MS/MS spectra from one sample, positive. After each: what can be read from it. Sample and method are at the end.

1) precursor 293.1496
293.1503:999[C15H21N2O4+ precursor] 275.1383:191 275.1023:138 243.1125:64[C14H15N2O2+ (loss of CH6O2)] 247.1058:60 231.1495:47[C14H19N2O+ (loss of CH2O3)] 149.0232:44[C8H5O3+] 233.0919:43[C12H13N2O3+ (loss of C3H8O)] 136.0759:41[C8H10NO+] 108.0809:40[C7H10N+] 159.0808:38[C11H11O+] 119.0856:35[C9H11+] 95.0492:33[C6H7O+] 229.1340:32[C14H17N2O+ (loss of CH2O2 + H2O)] 83.0495:30[C5H7O+] 173.0951:30 201.0898:30 122.0602:30[C7H8NO+] 247.1455:29[C14H19N2O2+ (loss of CH2O2)] 135.0913:29[C8H11N2+] 187.0752:28[C12H11O2+] 105.0699:28[C8H9+] 147.0814:27[C10H11O+] 247.0678:26 276.0870:26 229.0863:26[C14H13O3+ (loss of CH8N2O)] 145.0640:26 276.1224:26
Composition C15H21N2O4+; not identified further. Eluted at 102 s.
Possible structures for C15H20N2O4 [M+H]+ (probability): Epiderstatin, CC1CC(C)C(O)=NC1=CC(=O)CC1CC(=O)N=C(O)C1: 0.08 | CC12C(=O)N3CCCN4C(=O)C1(C)C1(C)C4(O)OC3C21C: 0.04 | something else: 0.88

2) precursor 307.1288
307.1295:999[C15H19N2O5+ precursor] 289.1187:353[C15H17N2O4+ (loss of H2O)] 245.1281:175[C14H17N2O2+ (loss of CH2O3)] 263.1399:112[C14H19N2O3+ (loss of CO2)] 74.0969:103[C4H12N+] 219.1171:87 271.1075:84[C15H15N2O3+ (loss of 2 H2O)] 247.1073:84[C13H15N2O3+ (loss of C2H4O2)] 261.1237:78[C14H17N2O3+ (loss of CH2O2)] 289.1570:69 289.0803:65 124.0759:65[C7H10NO+] 275.1014:62 243.1128:45[C14H15N2O2+ (loss of CH2O2 + H2O)] 229.0988:42 257.0930:40[C14H13N2O3+ (loss of CH6O2)] 131.0860:39[C10H11+] 88.0765:38[C4H10NO+] 99.0452:37[C5H7O2+] 201.0912:36[C13H13O2+] 244.0965:35[C14H14NO3+ (loss of CH5NO2)] 119.0861:33[C9H11+] 203.1177:31[C12H15N2O+] 215.1070:30[C14H15O2+ (loss of CH4N2O3)] 303.3333:29 275.1331:29 262.1066:29 216.1028:28[C13H14NO2+ (loss of C2H5NO3)]
Best ion formula, uncertain: C15H19N2O5+. Eluted at 99 s.

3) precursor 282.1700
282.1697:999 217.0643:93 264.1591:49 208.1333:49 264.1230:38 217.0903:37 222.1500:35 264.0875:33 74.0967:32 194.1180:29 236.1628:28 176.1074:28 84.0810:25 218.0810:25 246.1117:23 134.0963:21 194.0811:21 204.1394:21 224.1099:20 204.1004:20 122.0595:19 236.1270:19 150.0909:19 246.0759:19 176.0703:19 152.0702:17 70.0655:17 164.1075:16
C15H24NO4+; most likely C15H23NO4 as [M+H]+. No structure assigned. Eluted at 95 s.

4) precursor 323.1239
323.1244:999[C15H19N2O6+ precursor] 305.1129:390[C15H17N2O5+ (loss of H2O)] 261.1235:164[C14H17N2O3+ (loss of CH2O3)] 305.1519:156 273.0870:124[C14H13N2O4+ (loss of CH6O2)] 277.1186:108[C14H17N2O4+ (loss of CH2O2)] 122.0601:98[C7H8NO+] 291.0960:89 222.1812:81 259.1071:71 273.1211:71 174.0908:63[C11H12NO+] 74.0971:60[C4H12N+] 306.0995:60 263.1016:55 279.1348:54[C14H19N2O4+ (loss of CO2)] 217.1337:50[C13H17N2O+] 187.0755:49[C12H11O2+] 291.1314:49 157.1014:47[C12H13+] 205.0985:46[C11H13N2O2+] 176.0730:46 159.0805:46[C11H11O+] 245.0914:45 164.0713:45[C9H10NO2+] 188.1075:42[C12H14NO+] 287.1402:41 152.0708:41[C8H10NO2+]
Best ion formula, uncertain: C15H19N2O6+. Eluted at 93 s.

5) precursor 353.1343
335.1235:999[C16H19N2O6+ (loss of H2O)] 325.1872:798 353.1329:723[C16H21N2O7+ precursor] 138.0553:497[C7H8NO2+] 309.1442:439[C15H21N2O5+ (loss of CO2)] 74.0972:365[C4H12N+] 164.0709:356[C9H10NO2+] 307.1293:306[C15H19N2O5+ (loss of CH2O2)] 167.0821:298[C8H11N2O2+] 212.1023:293 289.1171:278[C12H19NO7+•] 182.0812:274[C9H12NO3+] 219.0558:257 317.1132:254[C16H17N2O5+ (loss of 2 H2O)] 292.1186:218[C15H18NO5+ (loss of CH3NO2)] 307.0878:207 335.0832:200 69.0342:191[C4H5O+] 275.1014:187[C11H17NO7+•] 189.0558:186[C11H9O3+] 220.0964:182[C12H14NO3+] 335.1636:181 293.1133:176[C14H17N2O5+ (loss of C2H4O2)] 190.0868:164[C11H12NO2+] 184.1087:163 161.0959:161[C11H13O+] 247.1092:157[C13H15N2O3+] 290.1015:157
C16H21N2O7+; most likely C16H20N2O7 as [M+H]+. No structure assigned. Eluted at 102 s.

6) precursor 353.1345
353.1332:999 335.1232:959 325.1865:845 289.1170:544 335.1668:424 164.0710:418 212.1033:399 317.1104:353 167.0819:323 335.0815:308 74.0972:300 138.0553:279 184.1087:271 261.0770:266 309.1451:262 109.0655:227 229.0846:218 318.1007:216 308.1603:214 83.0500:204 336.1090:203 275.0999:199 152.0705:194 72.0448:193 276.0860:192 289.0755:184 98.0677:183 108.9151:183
Best ion formula, uncertain: C16H21N2O7+. Eluted at 97 s.

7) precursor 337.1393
337.1393:999[C16H21N2O6+ precursor] 319.1285:380 291.1341:155[C15H19N2O4+ (loss of CH2O2)] 301.1159:134 209.1367:132 291.0959:124 277.1187:114[C14H17N2O4+ (loss of C2H4O2)] 173.0963:86[C12H13O+] 319.0912:83 159.0803:80[C11H11O+] 293.1505:79[C15H21N2O4+ (loss of CO2)] 69.0341:79[C4H5O+] 161.0963:78[C11H13O+] 157.1011:73[C12H13+] 74.0973:71[C4H12N+] 228.1129:69 146.0598:68[C9H8NO+] 319.1646:66 188.1075:66[C12H14NO+] 263.1380:65 190.0883:65 124.0763:64[C7H10NO+] 273.1204:64[C12H19NO6+•] 110.0597:64[C6H8NO+] 97.0652:63[C6H9O+] 274.1048:61 199.0750:61[C13H11O2+] 208.1340:59[C12H18NO2+]
C16H21N2O6+; most likely C16H20N2O6 as [M+H]+. No structure assigned. Eluted at 102 s.

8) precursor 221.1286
221.1285:999[C12H17N2O2+ precursor] 203.1182:695[C12H15N2O+ (loss of H2O)] 175.1238:273[C11H15N2+ (loss of CH2O2)] 91.0584:116 146.0838:109[C9H10N2+•] 73.0475:89 179.0830:77 203.0810:68 161.0959:65[C11H13O+ (loss of CH4N2O)] 119.0855:58[C9H11+] 175.0750:56[C11H11O2+ (loss of CH6N2)] 188.0942:51 179.1066:50[C11H15O2+ (loss of CH2N2)] 165.0546:49 147.0803:48[C10H11O+ (loss of C2H6N2O)] 105.0700:42[C8H9+] 161.0722:39[C9H9N2O+ (loss of C3H8O)] 161.0588:38 164.0941:38 176.1065:36[C11H14NO+ (loss of CH3NO)] 193.0981:34[C10H13N2O2+ (loss of C2H4)] 133.0648:33[C9H9O+ (loss of C3H8N2O)] 133.1012:30[C10H13+ (loss of C2H4N2O2)] 151.0753:27 160.0989:27 121.0650:26 107.0855:25 81.0706:24
C12H17N2O2+; most likely C12H16N2O2 as [M+H]+. No structure assigned. Eluted at 94 s.

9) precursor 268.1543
268.1548:999[C14H22NO4+ precursor] 250.1075:177 236.0925:157 250.1796:139 74.0971:139[C4H12N+] 208.1337:93[C12H18NO2+ (loss of C2H4O2)] 250.1463:90 204.1021:81[C12H14NO2+ (loss of C2H8O2)] 190.0866:81[C11H12NO2+ (loss of C3H10O2)] 222.1128:72[C12H16NO3+ (loss of C2H6O)] 105.0700:69[C8H9+] 218.0813:63 222.1482:63 162.0912:60[C10H12NO+] 232.0967:57 180.1019:57[C10H14NO2+ (loss of C4H8O2)] 176.0701:54 133.1008:54[C10H13+] 208.0957:52 164.0705:49[C9H10NO2+] 204.0666:47 88.0401:47[C3H6NO2+] 120.0808:47[C8H10N+] 199.7724:46 93.0702:46[C7H9+] 96.0816:45[C6H10N+] 154.0859:45[C8H12NO2+] 70.0659:44[C4H8N+]
C14H22NO4+; most likely C14H21NO4 as [M+H]+. No structure assigned. Eluted at 101 s.
Possible structures for C14H21NO4 [M+H]+ (probability): 3,5-diethoxycarbonyl-1,4-dihydrocollidine, CCOC(=O)C1=C(C)NC(C)=C(C(=O)OCC)C1C: 0.31 | CCCc1c(COC(C)=O)[nH]c(C(=O)OCC)c1C: 0.03 | something else: 0.66

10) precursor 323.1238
323.1232:999[C15H19N2O6+ precursor] 305.1125:458 273.0879:439[C14H13N2O4+ (loss of CH6O2)] 291.0977:248[C14H15N2O5+ (loss of CH4O)] 277.1181:209[C14H17N2O4+ (loss of CH2O2)] 305.1510:186 259.1064:162[C11H17NO6+•] 291.1339:143 232.0972:102[C13H14NO3+ (loss of C2H5NO3)] 234.1123:101[C13H16NO3+ (loss of C2H3NO3)] 261.1238:92[C14H17N2O3+ (loss of CH2O3)] 74.0971:85[C4H12N+] 305.0746:85 199.0753:83[C13H11O2+] 273.1190:82 189.0906:81[C12H13O2+] 145.1016:80[C11H13+] 306.0982:79[C15H16NO6+ (loss of NH3)] 173.0959:78[C12H13O+] 175.0759:77[C11H11O2+] 84.0813:77[C5H10N+] 245.0909:73 233.1286:70[C13H17N2O2+ (loss of C2H2O4)] 279.1329:69 187.0771:68 161.0961:68[C11H13O+] 159.0815:67[C11H11O+] 287.1380:65
Composition C15H19N2O6+; not identified further. Eluted at 99 s.

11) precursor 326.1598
74.0970:999[C4H12N+] 326.1606:533[C16H24NO6+ precursor] 88.0397:166[C3H6NO2+] 308.1125:149 70.0658:147[C4H8N+] 266.1390:143[C14H20NO4+ (loss of C2H4O2)] 308.1873:125 222.0391:118 262.1068:114 308.1528:109 280.1186:88[C14H18NO5+ (loss of C2H6O)] 136.0751:88[C8H10NO+] 252.1257:88 150.0920:86[C9H12NO+] 83.0496:86[C5H7O+] 192.1018:82[C11H14NO2+] 124.0755:81[C7H10NO+] 220.0977:81[C12H14NO3+] 190.0888:78 252.1580:74 202.1227:73[C13H16NO+] 93.0704:71[C7H9+] 137.0956:65[C9H13O+] 248.1283:62[C14H18NO3+ (loss of C2H6O3)] 84.0449:60[C4H6NO+] 204.0655:59 57.0706:58[C4H9+] 238.1084:57[C12H16NO4+ (loss of C4H8O2)]
C16H24NO6+; most likely C16H23NO6 as [M+H]+. No structure assigned. Eluted at 104 s.

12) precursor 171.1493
89.0715:999[C3H9N2O+ (loss of C6H10)] 171.1493:949[C9H19N2O+ precursor] 72.0450:843[C3H6NO+ (loss of C6H13N)] 83.0860:244[C6H11+ (loss of C3H8N2O)] 148.9770:166 111.0443:123 55.0550:101[C4H7+] 111.0807:79[C7H11O+ (loss of C2H8N2)] 83.0497:64[C5H7O+ (loss of C4H12N2)] 143.0856:61 125.0597:60 130.9664:51 153.0546:50 89.9400:49 97.0287:49 97.0655:47[C6H9O+ (loss of C3H10N2)] 139.0402:43 69.0703:37 81.0704:35 125.9608:35 158.0452:34 125.0799:31 129.0548:31 107.0501:29 107.9510:29 128.0622:29 79.0546:28 84.0448:28
Tentatively 3-Cyclohexyl-1,1-dimethylurea, CN(C)C(=O)NC1CCCCC1 (C9H18N2O, [M+H]+). Eluted at 103 s.
Possible structures for C9H18N2O [M+H]+ (probability): 3-Cyclohexyl-1,1-dimethylurea, CN(C)C(=O)NC1CCCCC1: 0.52 | something else: 0.48

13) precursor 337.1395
337.1389:999[C16H21N2O6+ precursor] 319.1288:477[C16H19N2O5+ (loss of H2O)] 291.1328:165 277.1170:153 74.0968:152[C4H12N+] 221.1994:134 301.1169:126 319.0897:121 305.1111:107 185.0962:105[C13H13O+] 291.0938:104 319.1659:97 175.0756:95[C11H11O2+] 203.0687:88 245.0821:82[C14H13O4+ (loss of C2H8N2O2)] 124.0758:81[C7H10NO+] 275.1384:78 152.0707:76[C8H10NO2+] 218.0818:73[C12H12NO3+] 202.0853:72 131.0498:71[C9H7O+] 174.0907:70 232.0959:68 143.0854:67[C11H11+] 136.0758:67[C8H10NO+] 159.0804:67[C11H11O+] 163.0743:66 83.0496:66[C5H7O+]
Best ion formula, uncertain: C16H21N2O6+. Eluted at 97 s.

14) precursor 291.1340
291.1352:999[C15H19N2O4+ precursor] 273.1233:290[C15H17N2O3+ (loss of H2O)] 259.1075:137[C14H15N2O3+ (loss of CH4O)] 140.0822:131 166.1228:120[C10H16NO+] 245.1292:117[C14H17N2O2+ (loss of CH2O2)] 231.1122:74 126.0558:68[C6H8NO2+] 247.1076:60[C13H15N2O3+ (loss of C2H4O)] 273.1563:57 175.0764:47[C11H11O2+] 273.0902:46 274.1431:43 255.1100:43 227.1184:40[C14H15N2O+ (loss of CH2O2 + H2O)] 95.0503:39[C6H7O+] 229.1342:35[C14H17N2O+ (loss of CH2O3)] 131.0860:35[C10H11+] 245.0909:35 138.0547:34[C7H8NO2+] 171.0816:32[C12H11O+] 160.0761:32[C10H10NO+] 202.0879:31 82.0184:31 96.0807:30[C6H10N+] 96.0452:25[C5H6NO+]
C15H19N2O4+; most likely C15H18N2O4 as [M+H]+. No structure assigned. Eluted at 96 s.

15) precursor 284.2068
89.0602:999[C4H9O2+] 133.0860:540[C6H13O3+] 239.1497:285[C10H23O6+ (loss of C2H7N)] 269.9784:233 266.1022:166 83.0497:125[C5H7O+] 266.1745:122 70.0658:105 206.0808:94 266.1409:90 220.0981:88 210.1490:83 238.1099:80 74.0972:80 151.0752:79[C9H11O2+] 192.0642:75 166.0867:74 95.0489:66[C6H7O+] 248.0888:65 73.9496:64 176.1072:62 56.0501:55
C12H30NO6+; most likely C12H26O6 as [M+NH4]+. No structure assigned. Likely class: Organooxygen compounds. This scan alone may not settle the call. Eluted at 100 s.
Possible structures for C12H26O6 [M+NH4]+ (probability): 3,6,9,12,15-Pentaoxaheptadecan-1-ol, CCOCCOCCOCCOCCOCCO: 0.49 | something else: 0.51

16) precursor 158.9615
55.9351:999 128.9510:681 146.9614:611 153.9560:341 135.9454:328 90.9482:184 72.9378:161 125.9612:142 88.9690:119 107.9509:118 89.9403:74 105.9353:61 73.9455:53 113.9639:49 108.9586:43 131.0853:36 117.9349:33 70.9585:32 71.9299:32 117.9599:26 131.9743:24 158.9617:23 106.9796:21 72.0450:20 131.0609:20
Likely inorganic or metal-containing ion. Eluted at 96 s.

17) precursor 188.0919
167.0556:999 84.0449:520[C4H6NO+] 128.0711:419[C6H10NO2+ (loss of C2H4O2)] 111.0447:323[C6H7O2+ (loss of C2H7NO2)] 188.0907:264[C8H14NO4+ precursor] 110.0602:241[C6H8NO+ (loss of C2H6O3)] 149.0447:232 83.0495:231[C5H7O+] 170.0632:179 69.0340:165[C4H5O+] 126.0547:139[C6H8NO2+ (loss of C2H6O2)] 170.0801:114 60.0450:108[C2H6NO+] 142.0860:96[C7H12NO2+ (loss of CH2O2)] 85.0287:95[C4H5O2+] 86.0608:75[C4H8NO+] 82.0656:73[C5H8N+] 87.0446:69[C4H7O2+] 129.0552:68[C6H9O3+ (loss of C2H5NO)] 137.8627:64 129.0907:57[C7H13O2+ (loss of CHNO2)] 67.0551:55[C5H7+] 55.9350:53
Composition C8H14NO4+; not identified further. Likely class: Organooxygen compounds. Eluted at 95 s.
Possible structures for C8H15NO5 [M+H-H2O]+ (probability): 2-(Acetylamino)-2,6-Dideoxy-Alpha-Galactopyranose, CC(=O)NC1C(O)OC(C)C(O)C1O: 0.30 | 3-acetamido-3,6-dideoxy-glucose, CC(=O)NC1C(O)C(C)OC(O)C1O: 0.17 | something else: 0.53

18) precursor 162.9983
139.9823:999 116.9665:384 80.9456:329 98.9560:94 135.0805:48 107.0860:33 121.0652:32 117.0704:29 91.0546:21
Likely inorganic or metal-containing ion. Eluted at 98 s.

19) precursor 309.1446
309.1449:999[C15H21N2O5+ precursor] 291.1340:295[C15H19N2O4+ (loss of H2O)] 291.0968:251 247.1078:112[C13H15N2O3+ (loss of C2H6O2)] 273.1234:109[C15H17N2O3+ (loss of 2 H2O)] 247.1453:80[C14H19N2O2+ (loss of CH2O3)] 161.0954:77 147.0807:75[C10H11O+] 119.0859:68[C9H11+] 263.0983:62 273.0903:60 265.1181:58[C13H17N2O4+ (loss of C2H4O)] 105.0702:56[C8H9+] 202.0864:55[C12H12NO2+] 246.0750:53 277.1165:51 161.0593:51[C10H9O2+] 249.1230:50[C13H17N2O3+ (loss of C2H4O2)] 217.0857:50[C13H13O3+ (loss of C2H8N2O2)] 176.1074:49[C11H14NO+] 163.0751:48[C10H11O2+] 248.0916:47[C13H14NO4+ (loss of C2H7NO)] 220.0976:45[C12H14NO3+ (loss of C3H7NO2)] 122.0603:45[C7H8NO+] 230.1177:45[C14H16NO2+ (loss of CH5NO3)] 91.0552:44[C7H7+] 147.0925:43[C9H11N2+] 235.1095:43
C15H21N2O5+; most likely C15H20N2O5 as [M+H]+. No structure assigned. Eluted at 94 s.

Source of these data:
Source given for the study: environmental samples
MS platform: Q Exactive HF
Preparation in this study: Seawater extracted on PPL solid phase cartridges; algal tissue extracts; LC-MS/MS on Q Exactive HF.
Sample: setting: kelp forest site 1; material: seawater dissolved organic matter; extract: PPL solid phase extraction; water position: Mid_water
Project: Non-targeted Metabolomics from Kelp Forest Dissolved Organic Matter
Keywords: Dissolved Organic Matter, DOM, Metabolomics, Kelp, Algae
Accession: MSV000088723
